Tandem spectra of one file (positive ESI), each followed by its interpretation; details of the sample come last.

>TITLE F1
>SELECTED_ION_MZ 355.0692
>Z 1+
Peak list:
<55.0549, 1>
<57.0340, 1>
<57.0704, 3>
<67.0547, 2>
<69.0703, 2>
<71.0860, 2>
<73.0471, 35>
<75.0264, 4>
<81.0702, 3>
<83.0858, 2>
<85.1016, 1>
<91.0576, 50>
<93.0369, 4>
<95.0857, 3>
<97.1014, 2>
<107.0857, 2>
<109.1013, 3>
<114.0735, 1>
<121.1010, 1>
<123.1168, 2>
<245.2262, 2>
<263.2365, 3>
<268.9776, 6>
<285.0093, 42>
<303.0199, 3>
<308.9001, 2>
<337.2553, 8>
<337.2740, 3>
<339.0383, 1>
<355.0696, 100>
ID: Reads as siloxane background ion. Confidence 0.95. Retention time: 17.6 min.

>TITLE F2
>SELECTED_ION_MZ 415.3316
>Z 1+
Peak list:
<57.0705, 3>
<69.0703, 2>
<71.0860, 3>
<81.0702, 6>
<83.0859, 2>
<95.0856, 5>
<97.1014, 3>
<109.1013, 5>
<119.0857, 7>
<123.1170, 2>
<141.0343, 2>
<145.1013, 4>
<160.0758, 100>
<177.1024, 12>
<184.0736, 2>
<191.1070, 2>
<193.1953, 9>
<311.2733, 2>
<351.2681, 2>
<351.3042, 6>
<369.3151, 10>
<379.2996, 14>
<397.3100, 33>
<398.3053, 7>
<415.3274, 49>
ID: [M+H]+ of C26H42N2O2; probably C16 0 N-Acyl Serotonin, CCCCCCCCCCCCCCCC(=O)NCCc1c[nH]c2ccc(O)cc12 or a near isomer. Confidence 0.79. Retention time: 18.1 min.
Annotated peaks: 398.3053 C26H40NO2+ (loss of NH3); 193.1953 C14H25+; 177.1024 C10H13N2O+; 160.0758 C10H10NO+; 145.1013 C11H13+; 119.0857 C9H11+; 109.1013 C8H13+; 95.0856 C7H11+; 81.0702 C6H9+
Candidates for C26H42N2O2 [M+H]+, with the chance of each: 0.79 C16 0 N-Acyl Serotonin, CCCCCCCCCCCCCCCC(=O)NCCc1c[nH]c2ccc(O)cc12; 0.21 other

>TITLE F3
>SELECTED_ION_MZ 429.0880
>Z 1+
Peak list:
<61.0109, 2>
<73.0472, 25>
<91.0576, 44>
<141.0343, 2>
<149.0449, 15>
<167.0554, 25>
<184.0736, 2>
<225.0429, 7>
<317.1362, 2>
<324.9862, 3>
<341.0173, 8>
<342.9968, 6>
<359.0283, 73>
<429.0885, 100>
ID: Reads as siloxane background ion. Confidence 0.95. Retention time: 17.6 min.

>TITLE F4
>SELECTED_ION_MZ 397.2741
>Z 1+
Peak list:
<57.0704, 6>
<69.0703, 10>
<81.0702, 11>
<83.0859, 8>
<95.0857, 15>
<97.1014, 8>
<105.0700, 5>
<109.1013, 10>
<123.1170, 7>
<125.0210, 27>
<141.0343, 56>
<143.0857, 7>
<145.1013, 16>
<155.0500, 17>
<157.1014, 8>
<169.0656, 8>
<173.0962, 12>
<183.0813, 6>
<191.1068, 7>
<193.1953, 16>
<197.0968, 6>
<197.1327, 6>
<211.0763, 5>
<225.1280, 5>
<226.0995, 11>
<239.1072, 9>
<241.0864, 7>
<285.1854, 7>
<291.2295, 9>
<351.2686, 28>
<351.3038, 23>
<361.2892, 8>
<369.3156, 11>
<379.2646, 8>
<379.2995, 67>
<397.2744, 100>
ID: Mass differences fit H2O to 379.2646, CH2O2 to 351.2686. Small ions: 157.1014 C12H13+, 145.1013 C11H13+, 143.0857 C11H11+, 123.1170 C9H15+, 109.1013 C8H13+, 105.0700 C8H9+, 97.1014 C7H13+, 95.0857 C7H11+, 83.0859 C6H11+, 81.0702 C6H9+, 69.0703 C5H9+, 57.0704 C4H9+. Retention time: 18.1 min.

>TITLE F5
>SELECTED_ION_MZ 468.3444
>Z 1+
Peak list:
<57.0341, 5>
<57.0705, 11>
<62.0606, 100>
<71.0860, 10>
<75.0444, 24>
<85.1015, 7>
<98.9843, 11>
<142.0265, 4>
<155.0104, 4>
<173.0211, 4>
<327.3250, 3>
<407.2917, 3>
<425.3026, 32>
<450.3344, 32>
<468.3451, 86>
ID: A weak lead: LPE O-18:0, C23H50NO6P, [M+H]+. Confidence 0.67. Retention time: 17.7 min.
Annotated peaks: 468.3451 precursor; 450.3344 C23H49NO5P+ (loss of H2O); 425.3026 C21H46O6P+ (loss of C2H5N); 155.0104 C3H8O5P+; 142.0265 C2H9NO4P+; 98.9843 H4O4P+; 85.1015 C6H13+; 75.0444 C3H7O2+; 71.0860 C5H11+; 62.0606 C2H8NO+; 57.0705 C4H9+; 57.0341 C3H5O+

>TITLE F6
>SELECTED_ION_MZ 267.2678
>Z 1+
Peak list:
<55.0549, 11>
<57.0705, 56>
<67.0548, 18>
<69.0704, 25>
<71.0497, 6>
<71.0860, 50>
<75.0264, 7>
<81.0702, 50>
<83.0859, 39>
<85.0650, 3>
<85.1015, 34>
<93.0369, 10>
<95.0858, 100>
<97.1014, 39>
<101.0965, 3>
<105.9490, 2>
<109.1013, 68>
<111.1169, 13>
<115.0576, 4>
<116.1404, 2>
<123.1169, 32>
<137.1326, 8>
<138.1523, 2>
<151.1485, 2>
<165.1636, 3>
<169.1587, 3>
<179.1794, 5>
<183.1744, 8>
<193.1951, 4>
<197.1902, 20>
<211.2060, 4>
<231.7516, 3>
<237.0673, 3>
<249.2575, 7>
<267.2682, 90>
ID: The ion is C18H35O+. Confidence 1.00. Retention time: 17.8 min.
Annotated peaks: 267.2682 precursor; 249.2575 C18H33+ (loss of H2O); 197.1902 C13H25O+ (loss of C5H10); 183.1744 C12H23O+ (loss of C6H12); 179.1794 C13H23+ (loss of C5H12O); 137.1326 C10H17+; 123.1169 C9H15+; 111.1169 C8H15+; 109.1013 C8H13+; 97.1014 C7H13+; 95.0858 C7H11+; 85.1015 C6H13+; 83.0859 C6H11+; 81.0702 C6H9+; 71.0860 C5H11+; 71.0497 C4H7O+; 69.0704 C5H9+; 67.0548 C5H7+; 57.0705 C4H9+; 55.0549 C4H7+

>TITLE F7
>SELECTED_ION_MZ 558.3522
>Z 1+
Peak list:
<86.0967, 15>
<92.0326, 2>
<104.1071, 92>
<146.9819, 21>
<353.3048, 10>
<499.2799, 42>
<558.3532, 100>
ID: A weak lead: LPC 19:1, C27H54NO7P, [M+Na]+. Confidence 0.51. Retention time: 17.6 min.
Annotated peaks: 558.3532 precursor; 499.2799 C24H45NaO7P+ (loss of C3H9N); 353.3048 C22H41O3+; 146.9819 C2H5NaO4P+; 104.1071 C5H14NO+; 86.0967 C5H12N+

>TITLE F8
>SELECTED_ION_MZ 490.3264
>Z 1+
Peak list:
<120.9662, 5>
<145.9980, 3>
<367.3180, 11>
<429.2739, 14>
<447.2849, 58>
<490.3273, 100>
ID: Probably LPE O-18:0, C23H50NO6P, as [M+Na]+. Confidence 0.83. Retention time: 17.8 min.
Annotated peaks: 490.3273 precursor; 447.2849 C21H45NaO6P+ (loss of C2H5N); 429.2739 C21H43NaO5P+ (loss of C2H7NO); 367.3180 C21H44NaO3+; 145.9980 C2H6NNaO3P+

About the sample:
Source: Caenorhabditis elegans
Acquired on: Q Exactive HF
Method: positive mode, MS2 top10
Material: worm body (endo-metabolome)
Genotype: wild type
Strain: N2 (wild type)
Data set: Serotonin biosynthesis and metabolism in C. elegans
Repository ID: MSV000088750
